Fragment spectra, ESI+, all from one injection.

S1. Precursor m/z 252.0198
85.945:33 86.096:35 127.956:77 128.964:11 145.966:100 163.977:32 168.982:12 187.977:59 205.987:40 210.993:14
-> Reads as inorganic or metal-containing ion. Retention time: 129 s. Energy setting: 35.

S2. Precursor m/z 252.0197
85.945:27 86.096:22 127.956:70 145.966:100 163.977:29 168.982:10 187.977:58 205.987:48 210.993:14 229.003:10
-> Reads as inorganic or metal-containing ion. Retention time: 134 s. Energy setting: 35.

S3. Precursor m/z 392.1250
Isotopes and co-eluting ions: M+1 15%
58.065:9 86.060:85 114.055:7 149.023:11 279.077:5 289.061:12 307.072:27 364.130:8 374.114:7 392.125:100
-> Tentatively CC1COc2c(N(C=O)CCN(C)C=O)c(F)cc3c(=O)c(C(=O)O)cn1c23 (C18H18FN3O6, [M+H]+). Class: Quinolines and derivatives. Retention time: 134 s. Energy setting: 35.
Assigned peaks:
- m/z 58.065 C3H8N+
- m/z 86.060 C4H8NO+
- m/z 114.055 C5H8NO2+
- m/z 149.023 C8H5O3+
- m/z 279.077 C13H12FN2O4+ (loss of C5H7NO2)
- m/z 289.061 C14H10FN2O4+ (loss of C4H9NO2)
- m/z 307.072 C14H12FN2O5+ (loss of C4H7NO)
- m/z 364.130 C17H19FN3O5+ (loss of CO)
- m/z 374.114 C18H17FN3O5+ (loss of H2O)
- m/z 392.125 precursor
Ranked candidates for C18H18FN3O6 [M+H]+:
- CC1COc2c(N(C=O)CCN(C)C=O)c(F)cc3c(=O)c(C(=O)O)cn1c23 0.57
- something else 0.43

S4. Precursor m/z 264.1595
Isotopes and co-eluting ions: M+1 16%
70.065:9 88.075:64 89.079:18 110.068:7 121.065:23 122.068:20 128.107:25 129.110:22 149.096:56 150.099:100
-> Ion C15H22NO3+, likely [M+H]+ of C15H21NO3; structure open. Retention time: 128 s. Energy setting: 35.
Assigned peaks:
- m/z 70.065 C4H8N+ (loss of C11H14O3)
- m/z 88.075 C4H10NO+ (loss of C11H12O2)
- m/z 121.065 C8H9O+ (loss of C7H13NO2)
- m/z 128.107 C7H14NO+ (loss of C8H8O2)
- m/z 149.096 C10H13O+ (loss of C5H9NO2)
Ranked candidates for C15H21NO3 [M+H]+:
- 1-(4-methoxyphenyl)-2-methyl-2-morpholin-4-ylpropan-1-one, COc1ccc(C(=O)C(C)(C)N2CCOCC2)cc1 0.27
- 1-(3-methoxyphenyl)-2-methyl-2-morpholin-4-ylpropan-1-one, COc1cccc(C(=O)C(C)(C)N2CCOCC2)c1 0.05
- 2-(4-methoxyphenyl)-2-methyl-1-morpholin-4-ylpropan-1-one, COc1ccc(C(C)(C)C(=O)N2CCOCC2)cc1 0.04
- something else 0.64

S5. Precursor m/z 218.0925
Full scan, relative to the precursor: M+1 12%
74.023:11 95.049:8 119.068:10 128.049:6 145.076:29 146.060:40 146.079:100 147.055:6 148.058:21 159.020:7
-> Ion formula probably C11H12N3O2+. Much of the strong signal is not assigned to this ion. Retention time: 126 s. Energy setting: 35.

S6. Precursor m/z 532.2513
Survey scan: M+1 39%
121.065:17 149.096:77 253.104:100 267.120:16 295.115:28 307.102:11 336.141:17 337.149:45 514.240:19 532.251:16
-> Neutral losses: H2O to 514.240. Candidate ion formulas, none certain: C26H39NNaO9+, score 0.74. If right, neutral C26H39NO9, [M+Na]+. Assuming C26H39NNaO9+: fragments: 514.240 C26H37NNaO8+, 337.149 C14H25O9+, 336.141 C15H23NNaO6+, 295.115 C13H20NaO6+, 267.120 C12H20NaO5+, 253.104 C11H18NaO5+, 149.096 C10H13O+, 121.065 C8H9O+. Retention time: 130 s. Energy setting: 35.

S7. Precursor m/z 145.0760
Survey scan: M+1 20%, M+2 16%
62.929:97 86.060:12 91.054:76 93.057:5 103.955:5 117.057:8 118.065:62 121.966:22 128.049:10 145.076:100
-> Ion C9H9N2+, likely [M+H]+ of C9H8N2; structure open. Retention time: 131 s. Energy setting: 35.
Assigned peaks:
- m/z 91.054 C7H7+ (loss of C2H2N2)
- m/z 118.065 C8H8N+ (loss of HCN)
- m/z 128.049 C9H6N+ (loss of NH3)
- m/z 145.076 precursor
Ranked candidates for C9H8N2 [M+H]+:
- 3-Aminoquinoline, Nc1cnc2ccccc2c1 0.25
- 5-aminoisoquinoline, Nc1cccc2cnccc12 0.06
- something else 0.69

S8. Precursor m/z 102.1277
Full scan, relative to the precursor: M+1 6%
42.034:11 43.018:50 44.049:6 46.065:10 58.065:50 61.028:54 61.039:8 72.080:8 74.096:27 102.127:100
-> Ion formula C6H16N+; adduct and structure open. Retention time: 126 s. Energy setting: 35.

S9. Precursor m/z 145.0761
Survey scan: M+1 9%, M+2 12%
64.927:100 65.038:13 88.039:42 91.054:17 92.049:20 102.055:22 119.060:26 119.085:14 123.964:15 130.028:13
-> Ion formula C9H9N2+; adduct and structure open. A better scan would help confirm this. Much of the strong signal is not assigned to this ion. Retention time: 127 s. Energy setting: 35.

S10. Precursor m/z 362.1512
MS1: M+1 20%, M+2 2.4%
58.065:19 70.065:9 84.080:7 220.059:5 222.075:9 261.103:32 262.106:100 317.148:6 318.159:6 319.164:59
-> Tentatively Levofloxacin, CC1COc2c(N3CCN(C)CC3)c(F)cc3c(=O)c(C(=O)O)cn1c23 (C18H20FN3O4, [M+H]+). Class: Quinolines and derivatives. Retention time: 136 s. Energy setting: 35.
Assigned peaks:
- m/z 58.065 C3H8N+
- m/z 70.065 C4H8N+
- m/z 84.080 C5H10N+
- m/z 220.059 C11H10NO4+ (loss of C7H11FN2)
- m/z 222.075 C11H12NO4+ (loss of C7H9FN2)
- m/z 261.103 C14H14FN2O2+ (loss of C4H7NO2)
- m/z 262.106 C14H16NO4+ (loss of C4H5FN2)
- m/z 317.148 C17H21N2O4+ (loss of CFN)
- m/z 318.159 C17H21FN3O2+ (loss of CO2)
Ranked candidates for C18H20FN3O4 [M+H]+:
- Levofloxacin, CC1COc2c(N3CCN(C)CC3)c(F)cc3c(=O)c(C(=O)O)cn1c23 0.56
- CC1COc2c(N3CCN(C)CC3)c(F)cn3c(=O)c(C(=O)O)cc1c23 0.03
- something else 0.41

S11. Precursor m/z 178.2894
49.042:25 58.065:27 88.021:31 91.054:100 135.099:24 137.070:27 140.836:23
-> No annotation. Retention time: 130 s. Energy setting: 35.

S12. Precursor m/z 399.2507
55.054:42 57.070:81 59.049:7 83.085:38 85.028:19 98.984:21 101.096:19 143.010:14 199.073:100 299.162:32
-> Tentatively Tri(butoxyethyl)phosphate, CCCCOCCOP(=O)(OCCOCCCC)OCCOCCCC (C18H39O7P, [M+H]+). Class: Organic phosphoric acids and derivatives. Retention time: 135 s. Energy setting: 35.
Assigned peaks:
- m/z 55.054 C4H7+
- m/z 57.070 C4H9+
- m/z 59.049 C3H7O+
- m/z 83.085 C6H11+
- m/z 85.028 C4H5O2+
- m/z 98.984 H4O4P+
- m/z 101.096 C6H13O+
- m/z 143.010 C2H8O5P+
- m/z 199.073 C6H16O5P+
Ranked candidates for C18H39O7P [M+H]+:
- Tri(butoxyethyl)phosphate, CCCCOCCOP(=O)(OCCOCCCC)OCCOCCCC 0.54
- something else 0.46

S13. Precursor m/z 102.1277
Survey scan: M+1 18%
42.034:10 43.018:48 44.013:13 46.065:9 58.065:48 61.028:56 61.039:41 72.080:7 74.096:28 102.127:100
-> Ion formula C6H16N+; adduct and structure open. Retention time: 131 s. Energy setting: 35.

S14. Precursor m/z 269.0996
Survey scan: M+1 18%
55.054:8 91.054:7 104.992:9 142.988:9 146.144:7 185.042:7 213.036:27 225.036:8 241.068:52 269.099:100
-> Tentatively 2,4-Diethyl-thioxanthen-9-one, CCc1cc(CC)c2sc3ccccc3c(=O)c2c1 (C17H16OS, [M+H]+). Class: Benzothiophenes. Retention time: 137 s. Energy setting: 35.
Assigned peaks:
- m/z 55.054 C4H7+
- m/z 91.054 C7H7+ (loss of C10H10OS)
- m/z 185.042 C12H9S+ (loss of C5H8O)
- m/z 213.036 C13H9OS+ (loss of C4H8)
- m/z 225.036 C14H9OS+ (loss of C3H8)
- m/z 241.068 C15H13OS+ (loss of C2H4)
- m/z 269.099 precursor
Ranked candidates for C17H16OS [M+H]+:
- 2,4-Diethyl-thioxanthen-9-one, CCc1cc(CC)c2sc3ccccc3c(=O)c2c1 0.66
- something else 0.34

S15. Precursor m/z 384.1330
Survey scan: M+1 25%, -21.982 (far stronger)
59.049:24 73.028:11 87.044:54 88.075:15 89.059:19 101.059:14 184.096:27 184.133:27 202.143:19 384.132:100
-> [M+Na]+ of C18H20FN3O4, probably Levofloxacin, CC1COc2c(N3CCN(C)CC3)c(F)cc3c(=O)c(C(=O)O)cn1c23. Class: Quinolines and derivatives. Another ion of the same compound would help confirm this. Retention time: 125 s. Energy setting: 35.
Assigned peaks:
- m/z 59.049 C3H7O+
- m/z 73.028 C3H5O2+
- m/z 87.044 C4H7O2+
- m/z 88.075 C4H10NO+
- m/z 101.059 C5H9O2+
- m/z 184.133 C10H18NO2+
- m/z 384.132 precursor

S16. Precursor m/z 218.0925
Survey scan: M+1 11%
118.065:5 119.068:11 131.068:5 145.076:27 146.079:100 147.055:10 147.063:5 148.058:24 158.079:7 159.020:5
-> Ion formula probably C11H12N3O2+. Much of the strong signal is not assigned to this ion. Retention time: 137 s. Energy setting: 35.

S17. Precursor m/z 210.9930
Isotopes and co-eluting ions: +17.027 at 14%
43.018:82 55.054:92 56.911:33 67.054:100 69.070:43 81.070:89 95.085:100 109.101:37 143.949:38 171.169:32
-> No annotation. Retention time: 125 s. Energy setting: 35.

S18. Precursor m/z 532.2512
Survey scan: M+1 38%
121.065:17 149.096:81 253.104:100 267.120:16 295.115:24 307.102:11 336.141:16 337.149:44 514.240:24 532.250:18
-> Neutral losses: H2O to 514.240. Candidate ion formulas, none certain: C26H39NNaO9+, score 0.77. If right, neutral C26H39NO9, [M+Na]+. Assuming C26H39NNaO9+: fragment formulas: 514.240 C26H37NNaO8+, 337.149 C14H25O9+, 336.141 C15H23NNaO6+, 295.115 C13H20NaO6+, 267.120 C12H20NaO5+, 253.104 C11H18NaO5+, 149.096 C10H13O+, 121.065 C8H9O+. Retention time: 125 s. Energy setting: 35.

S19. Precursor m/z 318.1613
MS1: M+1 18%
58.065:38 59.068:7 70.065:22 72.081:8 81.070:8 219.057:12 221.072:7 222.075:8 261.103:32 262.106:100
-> Ion formula probably C17H21FN3O2+. May be an in-source fragment. Retention time: 127 s. Energy setting: 35.
Assigned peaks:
- m/z 58.065 C3H8N+
- m/z 70.065 C4H8N+
- m/z 72.081 C4H10N+
- m/z 81.070 C6H9+
- m/z 219.057 C11H8FN2O2+ (loss of C6H13N)
- m/z 221.072 C11H10FN2O2+ (loss of C6H11N)
- m/z 261.103 C14H14FN2O2+ (loss of C3H7N)

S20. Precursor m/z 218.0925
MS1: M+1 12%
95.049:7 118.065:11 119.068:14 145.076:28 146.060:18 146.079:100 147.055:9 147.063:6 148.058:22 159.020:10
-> Ion formula probably C11H12N3O2+. Much of the strong signal is not assigned to this ion. Retention time: 132 s. Energy setting: 35.

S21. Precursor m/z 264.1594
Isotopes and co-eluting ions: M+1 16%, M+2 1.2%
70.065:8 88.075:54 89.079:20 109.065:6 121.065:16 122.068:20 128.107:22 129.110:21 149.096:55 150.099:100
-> Ion C15H22NO3+, likely [M+H]+ of C15H21NO3; structure open. Much of the strong signal is not assigned to this ion. Retention time: 138 s. Energy setting: 35.

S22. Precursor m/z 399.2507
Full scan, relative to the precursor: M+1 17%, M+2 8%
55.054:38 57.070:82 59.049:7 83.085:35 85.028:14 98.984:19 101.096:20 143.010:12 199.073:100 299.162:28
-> Tentatively Tri(butoxyethyl)phosphate, CCCCOCCOP(=O)(OCCOCCCC)OCCOCCCC (C18H39O7P, [M+H]+). Class: Organic phosphoric acids and derivatives. Retention time: 130 s. Energy setting: 35.
Assigned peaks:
- m/z 55.054 C4H7+
- m/z 57.070 C4H9+
- m/z 59.049 C3H7O+
- m/z 83.085 C6H11+
- m/z 85.028 C4H5O2+
- m/z 98.984 H4O4P+
- m/z 101.096 C6H13O+
- m/z 143.010 C2H8O5P+
- m/z 199.073 C6H16O5P+
Ranked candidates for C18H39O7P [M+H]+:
- Tri(butoxyethyl)phosphate, CCCCOCCOP(=O)(OCCOCCCC)OCCOCCCC 0.54
- something else 0.46

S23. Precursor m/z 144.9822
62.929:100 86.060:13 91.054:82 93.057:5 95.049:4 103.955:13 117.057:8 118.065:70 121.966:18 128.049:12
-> No annotation. The spectrum may be mixed. Retention time: 133 s. Energy setting: 35.

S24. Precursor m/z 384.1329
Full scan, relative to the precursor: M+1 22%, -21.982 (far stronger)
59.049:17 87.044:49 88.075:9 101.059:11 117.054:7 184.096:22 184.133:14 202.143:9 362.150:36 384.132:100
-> Small ions: 117.054 C5H9O3+, 101.059 C5H9O2+, 88.075 C4H10NO+, 87.044 C4H7O2+, 59.049 C3H7O+. Retention time: 134 s. Energy setting: 35.

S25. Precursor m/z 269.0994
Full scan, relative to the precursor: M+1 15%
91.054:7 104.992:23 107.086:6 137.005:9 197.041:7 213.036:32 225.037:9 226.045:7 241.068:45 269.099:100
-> Likely 2,4-Diethyl-thioxanthen-9-one, CCc1cc(CC)c2sc3ccccc3c(=O)c2c1 or a close isomer (C17H16OS, [M+H]+). Class: Benzothiophenes. Retention time: 129 s. Energy setting: 35.
Assigned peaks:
- m/z 91.054 C7H7+ (loss of C10H10OS)
- m/z 107.086 C8H11+ (loss of C9H6OS)
- m/z 137.005 C7H5OS+ (loss of C10H12)
- m/z 197.041 C13H9S+ (loss of C4H8O)
- m/z 213.036 C13H9OS+ (loss of C4H8)
- m/z 225.037 C14H9OS+ (loss of C3H8)
- m/z 226.045 C14H10OS+•
- m/z 241.068 C15H13OS+ (loss of C2H4)
- m/z 269.099 precursor
Ranked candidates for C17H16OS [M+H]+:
- 2,4-Diethyl-thioxanthen-9-one, CCc1cc(CC)c2sc3ccccc3c(=O)c2c1 0.45
- something else 0.55

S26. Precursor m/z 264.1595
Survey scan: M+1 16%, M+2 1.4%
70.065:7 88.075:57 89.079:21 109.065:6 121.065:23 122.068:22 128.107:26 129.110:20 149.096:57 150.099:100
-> Ion C15H22NO3+, likely [M+H]+ of C15H21NO3; structure open. Much of the strong signal is not assigned to this ion. Retention time: 133 s. Energy setting: 35.

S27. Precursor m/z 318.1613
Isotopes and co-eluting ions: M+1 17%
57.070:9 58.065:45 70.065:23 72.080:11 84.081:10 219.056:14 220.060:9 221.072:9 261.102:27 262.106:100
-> Ion formula probably C17H21FN3O2+. May be an in-source fragment. Retention time: 133 s. Energy setting: 35.
Assigned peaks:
- m/z 57.070 C4H9+
- m/z 58.065 C3H8N+
- m/z 70.065 C4H8N+
- m/z 72.080 C4H10N+
- m/z 84.081 C5H10N+
- m/z 219.056 C11H8FN2O2+ (loss of C6H13N)
- m/z 221.072 C11H10FN2O2+ (loss of C6H11N)
- m/z 261.102 C14H14FN2O2+ (loss of C3H7N)

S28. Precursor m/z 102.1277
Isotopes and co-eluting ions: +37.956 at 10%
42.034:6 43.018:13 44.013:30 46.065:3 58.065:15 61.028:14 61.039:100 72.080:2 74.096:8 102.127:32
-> Ion formula C6H16N+; adduct and structure open. Much of the strong signal is not assigned to this ion. Retention time: 136 s. Energy setting: 35.

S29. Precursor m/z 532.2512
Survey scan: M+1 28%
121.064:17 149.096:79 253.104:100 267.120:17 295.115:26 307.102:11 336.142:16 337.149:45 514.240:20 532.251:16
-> Candidate ion formulas, none certain: C26H39NNaO9+, score 0.73. If right, neutral C26H39NO9, [M+Na]+. Assuming C26H39NNaO9+: main product ions: 514.240 C26H37NNaO8+, 337.149 C14H25O9+, 336.142 C15H23NNaO6+, 295.115 C13H20NaO6+, 267.120 C12H20NaO5+, 253.104 C11H18NaO5+, 149.096 C10H13O+, 121.064 C8H9O+. Retention time: 135 s. Energy setting: 35.

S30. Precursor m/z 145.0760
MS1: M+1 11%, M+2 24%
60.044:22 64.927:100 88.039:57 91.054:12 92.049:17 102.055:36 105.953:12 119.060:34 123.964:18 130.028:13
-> Ion formula C9H9N2+; adduct and structure open. May be an in-source fragment. Much of the strong signal is not assigned to this ion. Retention time: 133 s. Energy setting: 35.

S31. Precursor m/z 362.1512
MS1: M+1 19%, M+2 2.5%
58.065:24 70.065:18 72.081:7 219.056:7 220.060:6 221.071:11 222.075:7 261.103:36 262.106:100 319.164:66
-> Tentatively Levofloxacin, CC1COc2c(N3CCN(C)CC3)c(F)cc3c(=O)c(C(=O)O)cn1c23 (C18H20FN3O4, [M+H]+). Class: Quinolines and derivatives. Retention time: 128 s. Energy setting: 35.
Assigned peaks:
- m/z 58.065 C3H8N+
- m/z 70.065 C4H8N+
- m/z 72.081 C4H10N+
- m/z 219.056 C11H8FN2O2+ (loss of C7H13NO2)
- m/z 220.060 C11H10NO4+ (loss of C7H11FN2)
- m/z 221.071 C11H10FN2O2+ (loss of C7H11NO2)
- m/z 222.075 C11H12NO4+ (loss of C7H9FN2)
- m/z 261.103 C14H14FN2O2+ (loss of C4H7NO2)
- m/z 262.106 C14H16NO4+ (loss of C4H5FN2)
Ranked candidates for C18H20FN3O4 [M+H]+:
- Levofloxacin, CC1COc2c(N3CCN(C)CC3)c(F)cc3c(=O)c(C(=O)O)cn1c23 0.56
- CC1COc2c(N3CCN(C)CC3)c(F)cn3c(=O)c(C(=O)O)cc1c23 0.03
- something else 0.41

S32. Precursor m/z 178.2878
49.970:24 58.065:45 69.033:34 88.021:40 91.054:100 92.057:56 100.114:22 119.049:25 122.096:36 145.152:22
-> Unassigned. Retention time: 135 s. Energy setting: 35.

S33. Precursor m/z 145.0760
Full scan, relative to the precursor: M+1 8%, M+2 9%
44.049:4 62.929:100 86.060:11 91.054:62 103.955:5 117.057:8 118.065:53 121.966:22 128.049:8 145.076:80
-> Ion C9H9N2+, likely [M+H]+ of C9H8N2; structure open. Retention time: 126 s. Energy setting: 35.

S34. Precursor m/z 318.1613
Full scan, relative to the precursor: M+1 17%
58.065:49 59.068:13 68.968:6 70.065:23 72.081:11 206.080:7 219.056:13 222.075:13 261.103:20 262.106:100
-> Ion formula C17H21FN3O2+; adduct and structure open. May be an in-source fragment. Much of the strong signal is not assigned to this ion. Retention time: 138 s. Energy setting: 35.

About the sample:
Source: Homo sapiens
Acquired on: Thermo Orbitrap Fusion Lumos Tribrid
Sample metadata: time: day 28 after CAR T infusion; method: HILIC positive; treatment: CD19 CAR T cell therapy; clinical group: leukemia, long-term responder to CD19 CAR T therapy; material: bone marrow serum; sample source: Bone marrow serum
Title: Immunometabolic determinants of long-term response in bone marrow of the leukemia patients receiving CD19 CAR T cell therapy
